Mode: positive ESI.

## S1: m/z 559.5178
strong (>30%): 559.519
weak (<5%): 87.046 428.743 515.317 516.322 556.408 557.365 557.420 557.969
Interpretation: Ion formula probably C34H68N2NaO2+. Another ion of the same compound would help confirm this. Eluted at 10.5 min.

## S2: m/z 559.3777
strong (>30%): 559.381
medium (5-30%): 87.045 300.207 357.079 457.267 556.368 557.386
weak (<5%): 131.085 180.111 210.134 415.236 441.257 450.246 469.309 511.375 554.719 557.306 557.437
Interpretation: Neutral losses: CH4S to 511.375. Low-mass fragments fit 131.085 C10H11+. Eluted at 10.5 min.

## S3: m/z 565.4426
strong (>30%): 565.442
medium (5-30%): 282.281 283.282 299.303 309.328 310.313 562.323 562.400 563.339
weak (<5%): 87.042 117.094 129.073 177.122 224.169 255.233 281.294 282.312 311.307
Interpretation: Ion formula probably C32H62NaO6+. Another ion of the same compound would help confirm this. Eluted at 9.7 min.

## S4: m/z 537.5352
strong (>30%): 282.280 [C18H36NO+] 537.535 [C34H69N2O2+ precursor]
medium (5-30%): 281.298 283.284 299.307
Interpretation: [M+H]+ of C34H68N2O2; a weak lead is N-[2-(hexadecanoylamino)ethyl]hexadecanamide, CCCCCCCCCCCCCCCC(=O)NCCNC(=O)CCCCCCCCCCCCCCC or something close to it. Class: Fatty Acyls. This scan alone may not settle the call. Eluted at 10.4 min.
Structure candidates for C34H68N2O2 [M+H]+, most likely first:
  N-[2-(hexadecanoylamino)ethyl]hexadecanamide, CCCCCCCCCCCCCCCC(=O)NCCNC(=O)CCCCCCCCCCCCCCC (0.59)
  not listed (0.41)

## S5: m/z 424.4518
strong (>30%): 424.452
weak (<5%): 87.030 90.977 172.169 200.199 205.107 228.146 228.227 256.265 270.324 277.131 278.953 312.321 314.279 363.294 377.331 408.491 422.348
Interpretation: Ion formula probably C28H58NO+. This scan alone may not settle the call. Eluted at 9.9 min.

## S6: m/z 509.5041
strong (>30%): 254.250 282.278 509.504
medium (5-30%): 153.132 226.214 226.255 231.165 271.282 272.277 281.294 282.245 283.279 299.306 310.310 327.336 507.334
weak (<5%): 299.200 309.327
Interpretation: Ion formula probably C32H65N2O2+. This scan alone may not settle the call. Eluted at 9.7 min.

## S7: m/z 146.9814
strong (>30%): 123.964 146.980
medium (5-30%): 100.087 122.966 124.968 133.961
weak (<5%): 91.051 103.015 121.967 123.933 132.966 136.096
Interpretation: Likely inorganic or metal-containing ion. Eluted at 10.4 min.

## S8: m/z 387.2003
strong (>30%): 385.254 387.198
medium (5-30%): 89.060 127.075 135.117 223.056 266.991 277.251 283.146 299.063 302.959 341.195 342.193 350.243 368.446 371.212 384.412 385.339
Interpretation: Neutral losses: CH2O2 to 341.195. Low-mass fragments fit 135.117 C10H15+, 89.060 C4H9O2+. Eluted at 9.6 min.

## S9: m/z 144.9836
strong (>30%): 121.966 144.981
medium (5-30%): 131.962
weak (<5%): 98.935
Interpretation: Ion formula probably C5H2N2NaS+. This scan alone may not settle the call. Much of the strong signal is not assigned to this ion. Eluted at 10.3 min.

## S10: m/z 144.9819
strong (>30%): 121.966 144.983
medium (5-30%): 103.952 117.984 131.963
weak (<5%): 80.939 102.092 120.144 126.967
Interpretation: Likely inorganic or metal-containing ion. Eluted at 10.4 min.

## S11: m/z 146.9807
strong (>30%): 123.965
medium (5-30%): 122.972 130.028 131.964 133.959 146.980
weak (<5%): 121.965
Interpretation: Likely inorganic or metal-containing ion. Eluted at 9.9 min.

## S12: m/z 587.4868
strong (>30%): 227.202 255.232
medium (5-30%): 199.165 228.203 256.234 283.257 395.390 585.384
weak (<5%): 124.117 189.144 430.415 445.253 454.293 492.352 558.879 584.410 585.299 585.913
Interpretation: Ion formula probably C34H67O7+. This scan alone may not settle the call. Eluted at 9.6 min.

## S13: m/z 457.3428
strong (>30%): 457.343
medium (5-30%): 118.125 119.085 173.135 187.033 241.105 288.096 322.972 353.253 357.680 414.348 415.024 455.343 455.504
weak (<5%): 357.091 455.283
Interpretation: Ion formula probably C28H45N2O3+. This scan alone may not settle the call. Eluted at 9.9 min.

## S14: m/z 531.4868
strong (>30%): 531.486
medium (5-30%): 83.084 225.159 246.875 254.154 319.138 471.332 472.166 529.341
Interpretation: Composition C32H64N2NaO2+; not identified further. Another ion of the same compound would help confirm this. Eluted at 9.7 min.

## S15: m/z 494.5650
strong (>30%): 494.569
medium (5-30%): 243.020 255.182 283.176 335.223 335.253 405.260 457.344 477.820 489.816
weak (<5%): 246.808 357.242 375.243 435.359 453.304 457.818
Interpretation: Ion formula probably C34H72N+. This scan alone may not settle the call. Eluted at 10.3 min.

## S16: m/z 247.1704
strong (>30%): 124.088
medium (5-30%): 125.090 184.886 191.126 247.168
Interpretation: Ion formula probably C16H23O2+. This scan alone may not settle the call. Eluted at 9.7 min.

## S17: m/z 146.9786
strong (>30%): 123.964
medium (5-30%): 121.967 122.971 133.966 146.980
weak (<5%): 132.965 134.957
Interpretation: Likely inorganic or metal-containing ion. Eluted at 10.3 min.

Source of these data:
Organism: Homo sapiens
Acquired on: maXis
Study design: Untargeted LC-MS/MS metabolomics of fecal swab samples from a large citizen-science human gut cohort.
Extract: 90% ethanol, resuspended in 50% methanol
Material: feces
Clinical group: unhealthy (not otherwise specified)
Dataset: AmericanGut3K dataset
Keywords: Fecal
